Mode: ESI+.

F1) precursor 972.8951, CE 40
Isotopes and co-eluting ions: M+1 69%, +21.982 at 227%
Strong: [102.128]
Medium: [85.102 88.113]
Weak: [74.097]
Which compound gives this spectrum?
Ion formula probably C62H118NO6+. Class: Glycerolipids. Confidence 0.83. It comes off at 16.3 min.
Annotated peaks: m/z 85.102 C6H13+

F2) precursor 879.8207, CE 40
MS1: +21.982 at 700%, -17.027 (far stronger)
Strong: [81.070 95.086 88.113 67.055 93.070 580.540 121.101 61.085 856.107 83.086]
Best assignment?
Composition C55H108NO6+; not identified further. Class: Glycerolipids. The selected precursor is its M+1 isotope peak. Confidence 0.98. It comes off at 16.3 min.

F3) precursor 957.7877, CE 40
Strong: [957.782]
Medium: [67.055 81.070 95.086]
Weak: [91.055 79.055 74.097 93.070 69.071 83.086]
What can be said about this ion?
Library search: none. Formula: undetermined. By mass alone: 95.086 C7H11+, 93.070 C7H9+, 91.055 C7H7+, 83.086 C6H11+, 81.070 C6H9+, 79.055 C6H7+, 74.097 C4H12N+, 69.071 C5H9+, 67.055 C5H7+. Possible markers: 91.055 (benzyl or tropylium). The spectrum may be mixed. It comes off at 16.3 min.

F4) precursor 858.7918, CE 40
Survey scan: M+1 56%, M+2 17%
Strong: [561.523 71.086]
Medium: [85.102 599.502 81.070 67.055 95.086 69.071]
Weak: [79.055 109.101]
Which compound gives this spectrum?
Ion formula probably C55H104NO5+. It comes off at 16.3 min.
Annotated peaks: m/z 561.523 C37H69O3+; m/z 109.101 C8H13+; m/z 95.086 C7H11+; m/z 85.102 C6H13+; m/z 81.070 C6H9+; m/z 79.055 C6H7+; m/z 71.086 C5H11+; m/z 69.071 C5H9+; m/z 67.055 C5H7+

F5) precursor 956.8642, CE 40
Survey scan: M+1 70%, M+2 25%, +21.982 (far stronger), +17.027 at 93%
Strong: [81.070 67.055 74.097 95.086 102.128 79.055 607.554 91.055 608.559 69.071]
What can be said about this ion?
Ion formula probably C61H114NO6+. Class: Glycerolipids. Confidence 0.86. It comes off at 16.3 min.
Annotated peaks: m/z 95.086 C7H11+; m/z 91.055 C7H7+; m/z 81.070 C6H9+; m/z 79.055 C6H7+; m/z 69.071 C5H9+; m/z 67.055 C5H7+

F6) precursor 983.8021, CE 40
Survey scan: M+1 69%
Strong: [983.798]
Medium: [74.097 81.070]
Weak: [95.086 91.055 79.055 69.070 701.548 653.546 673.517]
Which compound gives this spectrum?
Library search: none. Formula: undetermined. By mass alone: 95.086 C7H11+, 91.055 C7H7+, 81.070 C6H9+, 79.055 C6H7+, 74.097 C4H12N+, 69.070 C5H9+. Possible markers: 91.055 (benzyl or tropylium). It comes off at 16.3 min.

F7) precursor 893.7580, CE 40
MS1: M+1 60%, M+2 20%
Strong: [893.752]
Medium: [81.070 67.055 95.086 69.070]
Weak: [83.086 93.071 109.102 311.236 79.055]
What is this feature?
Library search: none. Formula: undetermined. By mass alone: 109.102 C8H13+, 95.086 C7H11+, 93.071 C7H9+, 83.086 C6H11+, 81.070 C6H9+, 79.055 C6H7+, 69.070 C5H9+, 67.055 C5H7+. It comes off at 16.3 min.

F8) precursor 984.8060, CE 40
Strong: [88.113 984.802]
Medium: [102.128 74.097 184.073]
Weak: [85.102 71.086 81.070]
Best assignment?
Composition C63H108NaO6+; not identified further. The selected precursor is its M+1 isotope peak. The spectrum may be mixed. It comes off at 16.3 min.

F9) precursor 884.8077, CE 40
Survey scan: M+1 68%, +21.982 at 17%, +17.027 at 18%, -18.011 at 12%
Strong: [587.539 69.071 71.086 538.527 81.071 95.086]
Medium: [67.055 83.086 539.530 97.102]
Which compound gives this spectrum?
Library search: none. Formula: undetermined. By mass alone: 97.102 C7H13+, 95.086 C7H11+, 83.086 C6H11+, 81.071 C6H9+, 71.086 C5H11+, 69.071 C5H9+, 67.055 C5H7+. It comes off at 16.3 min.

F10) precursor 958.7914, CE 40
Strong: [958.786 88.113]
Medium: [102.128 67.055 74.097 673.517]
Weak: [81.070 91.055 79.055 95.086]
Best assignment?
Ion formula probably C61H106NaO6+. The selected precursor is its M+1 isotope peak. The spectrum may be mixed. It comes off at 16.3 min.

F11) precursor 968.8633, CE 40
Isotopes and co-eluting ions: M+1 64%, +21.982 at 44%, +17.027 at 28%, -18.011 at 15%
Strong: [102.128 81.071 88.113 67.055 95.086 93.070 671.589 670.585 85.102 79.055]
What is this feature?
Ion formula probably C62H114NO6+. This scan alone may not settle the call. Confidence 0.86. It comes off at 16.3 min.
Annotated peaks: m/z 671.589 C43H77NO4+•; m/z 102.128 C6H16N+; m/z 95.086 C7H11+; m/z 93.070 C7H9+; m/z 88.113 C5H14N+; m/z 85.102 C6H13+; m/z 81.071 C6H9+; m/z 79.055 C6H7+; m/z 67.055 C5H7+

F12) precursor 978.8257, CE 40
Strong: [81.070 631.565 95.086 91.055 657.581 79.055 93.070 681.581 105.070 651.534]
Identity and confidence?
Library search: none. Formula: undetermined. By mass alone: 105.070 C8H9+, 95.086 C7H11+, 93.070 C7H9+, 91.055 C7H7+, 81.070 C6H9+, 79.055 C6H7+. Possible markers: 91.055 (benzyl or tropylium). The spectrum may be mixed. It comes off at 16.3 min.

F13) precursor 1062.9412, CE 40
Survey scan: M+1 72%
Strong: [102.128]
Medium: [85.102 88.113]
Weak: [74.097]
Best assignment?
Ion formula probably C69H124NO6+. Confidence 0.79. It comes off at 16.3 min.
Annotated peaks: m/z 85.102 C6H13+

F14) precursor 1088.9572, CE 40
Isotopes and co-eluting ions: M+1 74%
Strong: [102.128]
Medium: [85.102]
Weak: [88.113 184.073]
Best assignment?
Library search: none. Formula: undetermined. By mass alone: 102.128 C6H16N+, 85.102 C6H13+. It comes off at 16.3 min.

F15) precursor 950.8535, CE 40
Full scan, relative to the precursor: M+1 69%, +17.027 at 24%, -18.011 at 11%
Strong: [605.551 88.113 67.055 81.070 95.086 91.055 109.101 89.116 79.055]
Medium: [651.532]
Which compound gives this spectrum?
Ion formula probably C62H112NO5+. This ion alone may not settle the call. Confidence 0.67. It comes off at 16.3 min.
Annotated peaks: m/z 605.551 C39H73O4+; m/z 109.101 C8H13+; m/z 95.086 C7H11+; m/z 91.055 C7H7+; m/z 88.113 C5H14N+; m/z 81.070 C6H9+; m/z 79.055 C6H7+; m/z 67.055 C5H7+

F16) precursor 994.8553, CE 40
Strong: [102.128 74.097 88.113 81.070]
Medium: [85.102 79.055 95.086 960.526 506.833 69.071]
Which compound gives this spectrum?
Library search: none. Formula: undetermined. By mass alone: 102.128 C6H16N+, 95.086 C7H11+, 88.113 C5H14N+, 85.102 C6H13+, 81.070 C6H9+, 79.055 C6H7+, 74.097 C4H12N+, 69.071 C5H9+. The spectrum may be mixed. It comes off at 16.3 min.

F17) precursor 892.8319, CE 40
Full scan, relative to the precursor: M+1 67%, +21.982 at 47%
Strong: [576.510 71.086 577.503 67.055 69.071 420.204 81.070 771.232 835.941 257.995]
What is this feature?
Ion formula probably C56H110NO6+. It comes off at 16.3 min.

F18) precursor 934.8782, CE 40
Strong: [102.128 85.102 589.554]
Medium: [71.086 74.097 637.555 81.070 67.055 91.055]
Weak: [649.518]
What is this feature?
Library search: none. Formula: undetermined. By mass alone: 102.128 C6H16N+, 91.055 C7H7+, 85.102 C6H13+, 81.070 C6H9+, 74.097 C4H12N+, 71.086 C5H11+, 67.055 C5H7+. The spectrum may be mixed. It comes off at 16.3 min.

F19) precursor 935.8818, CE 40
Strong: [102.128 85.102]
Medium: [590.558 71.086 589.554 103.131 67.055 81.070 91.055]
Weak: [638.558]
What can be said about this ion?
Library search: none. Formula: undetermined. By mass alone: 102.128 C6H16N+, 91.055 C7H7+, 85.102 C6H13+, 81.070 C6H9+, 71.086 C5H11+, 67.055 C5H7+. The spectrum may be mixed. It comes off at 16.3 min.

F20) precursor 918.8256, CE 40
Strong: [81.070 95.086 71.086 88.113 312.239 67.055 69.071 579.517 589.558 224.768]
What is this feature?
Ion formula probably C58H110NO6+. The selected precursor is its M+2 isotope peak. Confidence 0.74. The spectrum may be mixed. It comes off at 16.4 min.

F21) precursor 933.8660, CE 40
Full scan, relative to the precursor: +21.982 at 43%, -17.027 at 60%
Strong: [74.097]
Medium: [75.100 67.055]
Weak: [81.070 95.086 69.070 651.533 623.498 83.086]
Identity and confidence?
Composition C59H114NO6+; not identified further. Class: Glycerolipids. The selected precursor is its M+1 isotope peak. Confidence 0.94. It comes off at 16.4 min.

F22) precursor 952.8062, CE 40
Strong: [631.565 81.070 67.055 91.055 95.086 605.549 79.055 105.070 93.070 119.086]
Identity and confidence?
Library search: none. Formula: undetermined. By mass alone: 119.086 C9H11+, 105.070 C8H9+, 95.086 C7H11+, 93.070 C7H9+, 91.055 C7H7+, 81.070 C6H9+, 79.055 C6H7+, 67.055 C5H7+. Possible markers: 91.055 (benzyl or tropylium). The spectrum may be mixed. It comes off at 16.4 min.

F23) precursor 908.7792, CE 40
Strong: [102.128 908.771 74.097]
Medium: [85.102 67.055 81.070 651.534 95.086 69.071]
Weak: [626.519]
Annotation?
Composition C57H104NaO6+; not identified further. The selected precursor is its M+1 isotope peak. The spectrum may be mixed. It comes off at 16.4 min.

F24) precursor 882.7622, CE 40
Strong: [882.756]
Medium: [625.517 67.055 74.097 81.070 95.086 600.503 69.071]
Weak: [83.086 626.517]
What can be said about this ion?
Ion formula probably C55H102NaO6+. The spectrum may be mixed. It comes off at 16.4 min.

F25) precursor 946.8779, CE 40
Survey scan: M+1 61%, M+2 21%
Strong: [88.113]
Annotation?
Ion formula probably C60H116NO6+. This scan alone may not settle the call. Confidence 0.86. It comes off at 16.4 min.

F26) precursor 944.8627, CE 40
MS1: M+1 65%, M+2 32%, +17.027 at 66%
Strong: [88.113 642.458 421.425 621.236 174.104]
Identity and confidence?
Ion formula probably C60H114NO6+. It comes off at 16.4 min.

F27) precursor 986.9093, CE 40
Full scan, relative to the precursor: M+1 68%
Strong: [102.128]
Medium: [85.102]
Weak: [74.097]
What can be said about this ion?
Ion formula probably C63H120NO6+. Class: Glycerolipids. Confidence 0.88. It comes off at 16.4 min.
Annotated peaks: m/z 85.102 C6H13+

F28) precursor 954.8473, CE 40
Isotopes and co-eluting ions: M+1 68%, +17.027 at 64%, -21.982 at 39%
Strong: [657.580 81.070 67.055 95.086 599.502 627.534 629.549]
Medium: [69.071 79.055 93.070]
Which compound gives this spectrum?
Ion formula probably C59H113NNaO6+. This ion alone may not settle the call. Confidence 0.86. It comes off at 16.4 min.
Annotated peaks: m/z 627.534 C39H72NaO4+; m/z 599.502 C37H68NaO4+; m/z 95.086 C7H11+; m/z 93.070 C7H9+; m/z 81.070 C6H9+; m/z 79.055 C6H7+; m/z 69.071 C5H9+; m/z 67.055 C5H7+

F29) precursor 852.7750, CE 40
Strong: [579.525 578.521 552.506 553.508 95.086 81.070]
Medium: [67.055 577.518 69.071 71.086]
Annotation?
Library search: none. Formula: undetermined. By mass alone: 95.086 C7H11+, 81.070 C6H9+, 71.086 C5H11+, 69.071 C5H9+, 67.055 C5H7+. The spectrum may be mixed. It comes off at 16.4 min.

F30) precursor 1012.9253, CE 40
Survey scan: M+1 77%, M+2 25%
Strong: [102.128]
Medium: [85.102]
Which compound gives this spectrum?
Ion formula probably C65H122NO6+. Class: Glycerolipids. Confidence 0.88. It comes off at 16.4 min.
Annotated peaks: m/z 85.102 C6H13+

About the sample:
Sample origin: Mus musculus
Mass spectrometer: Thermo Q Exactive Plus Orbitrap
Time: 2 weeks post-surgery
Method: positive ion mode, reversed phase C18
Treatment: sham surgery (control)
Genotype: Fgf21 floxed control (wild type)
Material: heart
Title: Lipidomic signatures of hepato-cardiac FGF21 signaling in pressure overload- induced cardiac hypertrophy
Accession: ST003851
